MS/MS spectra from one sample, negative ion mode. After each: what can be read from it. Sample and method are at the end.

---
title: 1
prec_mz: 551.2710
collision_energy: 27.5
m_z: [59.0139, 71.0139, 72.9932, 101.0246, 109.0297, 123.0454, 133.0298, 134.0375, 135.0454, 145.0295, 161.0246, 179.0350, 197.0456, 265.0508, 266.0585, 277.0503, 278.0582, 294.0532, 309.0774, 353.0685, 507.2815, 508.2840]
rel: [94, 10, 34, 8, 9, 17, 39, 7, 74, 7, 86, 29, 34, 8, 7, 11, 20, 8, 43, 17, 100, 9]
ann: ["C2H3O2-", "C3H3O2-", "C2HO3-", "C4H5O3-", "C6H5O2-", "C7H7O2-", "C8H5O2-", null, "C8H7O2-", "C9H5O2-", "C9H5O3-", "C9H7O4-", "C9H9O5-", "C16H9O4-", null, "C17H9O4-", "C17H10O4-•", null, null, null, "C24H43O11- loss of CO2", null]
ID: Ion formula probably C25H43O13-.

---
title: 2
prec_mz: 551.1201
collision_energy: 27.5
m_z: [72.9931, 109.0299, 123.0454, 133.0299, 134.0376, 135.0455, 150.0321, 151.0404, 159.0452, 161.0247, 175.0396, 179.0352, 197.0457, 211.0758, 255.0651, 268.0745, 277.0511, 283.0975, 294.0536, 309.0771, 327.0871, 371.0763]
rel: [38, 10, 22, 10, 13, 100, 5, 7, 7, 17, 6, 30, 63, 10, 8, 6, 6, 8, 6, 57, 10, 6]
ann: ["C2HO3-", "C6H5O2-", "C7H7O2-", "C8H5O2-", "C8H6O2-•", "C8H7O2-", null, "C8H7O3-", "C10H7O2-", "C9H5O3-", "C10H7O3-", "C9H7O4-", "C9H9O5-", "C14H11O2-", null, null, "C17H9O4-", "C17H15O4-", null, "C18H13O5-", "C18H15O6-", null]
ID: Likely Monomethyl lithospermate, COC(=O)C1c2c(C=CC(=O)OC(Cc3ccc(O)c(O)c3)C(=O)O)ccc(O)c2OC1c1ccc(O)c(O)c1 or a close isomer (C28H24O12, [M-H]-).

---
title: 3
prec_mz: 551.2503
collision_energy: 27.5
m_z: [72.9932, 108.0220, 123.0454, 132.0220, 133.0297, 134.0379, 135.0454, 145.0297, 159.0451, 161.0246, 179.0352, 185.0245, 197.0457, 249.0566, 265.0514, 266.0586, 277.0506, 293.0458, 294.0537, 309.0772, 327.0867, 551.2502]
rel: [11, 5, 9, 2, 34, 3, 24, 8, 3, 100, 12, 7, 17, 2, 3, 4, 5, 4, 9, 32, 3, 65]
ann: ["C2HO3-", null, "C7H7O2-", null, "C8H5O2-", null, "C8H7O2-", "C9H5O2-", null, "C9H5O3-", "C9H7O4-", null, "C9H9O5-", null, null, null, "C17H9O4-", null, null, null, null, "C28H39O11- (precursor)"]
ID: C28H39O11-; most likely C28H40O11 as [M-H]-. No structure assigned.
